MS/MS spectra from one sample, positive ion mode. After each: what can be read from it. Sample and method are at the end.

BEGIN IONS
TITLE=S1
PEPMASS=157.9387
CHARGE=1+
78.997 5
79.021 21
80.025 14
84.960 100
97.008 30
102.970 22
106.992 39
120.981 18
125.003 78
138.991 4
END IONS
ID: Likely inorganic or metal-containing ion. A better scan would help confirm this. Eluted at 44 s.

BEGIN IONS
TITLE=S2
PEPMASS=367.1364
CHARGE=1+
121.062 2 C6H10NaO+
123.042 13
137.057 7
179.068 5
181.083 2
193.083 2
195.099 2 C9H16NaO3+
237.110 12
293.134 2
367.136 100 C16H24NaO8+ precursor
END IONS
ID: Ion C16H24NaO8+, likely [M+Na]+ of C16H24O8; structure open. Eluted at 452 s.

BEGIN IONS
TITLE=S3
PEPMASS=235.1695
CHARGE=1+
95.085 1
123.044 1
123.081 1
147.118 1
175.112 1 C12H15O+
177.091 1
177.128 1
179.107 22 C11H15O2+
227.802 1
235.170 100 C15H23O2+ precursor
END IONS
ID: [M+H]+ of C15H22O2; best candidate, uncertain: 3,5-Ditert-butyl-4-hydroxybenzaldehyde, CC(C)(C)c1cc(C=O)cc(C(C)(C)C)c1O. Eluted at 619 s.
Structure candidates for C15H22O2 [M+H]+, most likely first: 3,5-Ditert-butyl-4-hydroxybenzaldehyde, CC(C)(C)c1cc(C=O)cc(C(C)(C)C)c1O 0.54 | 3,5-Di-tert-butylsalicylaldehyde, CC(C)(C)c1cc(C=O)c(O)c(C(C)(C)C)c1 0.30 | not listed 0.16

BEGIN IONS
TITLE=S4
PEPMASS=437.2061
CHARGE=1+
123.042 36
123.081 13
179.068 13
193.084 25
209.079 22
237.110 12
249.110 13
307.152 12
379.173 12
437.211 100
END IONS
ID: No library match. No formula scored well. Eluted at 627 s.

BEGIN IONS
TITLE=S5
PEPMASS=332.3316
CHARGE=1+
91.054 44 C7H7+
240.269 27 C16H34N+
332.332 100 C23H42N+ precursor
END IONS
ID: [M]+ of C23H42N: Benzyl-dimethyl-tetradecylammonium, CCCCCCCCCCCCCC[N+](C)(C)Cc1ccccc1, or an isomer much like it. Eluted at 629 s.
Structure candidates for C23H42N [M]+, most likely first: Benzyl-dimethyl-tetradecylammonium, CCCCCCCCCCCCCC[N+](C)(C)Cc1ccccc1 0.97 | not listed 0.03

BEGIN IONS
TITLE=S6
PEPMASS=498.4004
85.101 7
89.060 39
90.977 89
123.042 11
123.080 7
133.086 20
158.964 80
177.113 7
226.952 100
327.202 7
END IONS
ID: Best ion formula, uncertain: C25H56NO8+. The call may need more than this one scan. Much of the strong signal is not assigned to this ion. Eluted at 639 s.

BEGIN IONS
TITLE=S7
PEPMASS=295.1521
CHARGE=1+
90.977 53
123.042 32
137.057 7
158.964 25
179.068 44
181.084 4
195.099 42 C9H16NaO3+
226.952 4
237.110 100
295.152 88 C14H24NaO5+ precursor
END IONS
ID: Best ion formula, uncertain: C14H24NaO5+. Eluted at 682 s.

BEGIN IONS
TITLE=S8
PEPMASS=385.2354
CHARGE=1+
123.042 31
137.058 18
181.084 5
193.084 6
197.079 15 C8H14NaO4+
237.110 23
255.121 8
287.127 6 C15H20NaO4+
311.147 12
385.235 100 C22H34NaO4+ precursor
END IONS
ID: Ion C22H34NaO4+, likely [M+Na]+ of C22H34O4; structure open. Eluted at 688 s.

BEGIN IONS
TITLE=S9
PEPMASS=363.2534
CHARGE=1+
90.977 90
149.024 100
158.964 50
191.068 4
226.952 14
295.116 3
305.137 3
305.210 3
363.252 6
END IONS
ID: The ion is C22H35O4+. A better scan would help confirm this. Much of the strong signal is not assigned to this ion. Eluted at 691 s.

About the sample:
Source given for the study: Coral
MS platform: Q Exactive
Dataset: Coral Organelles
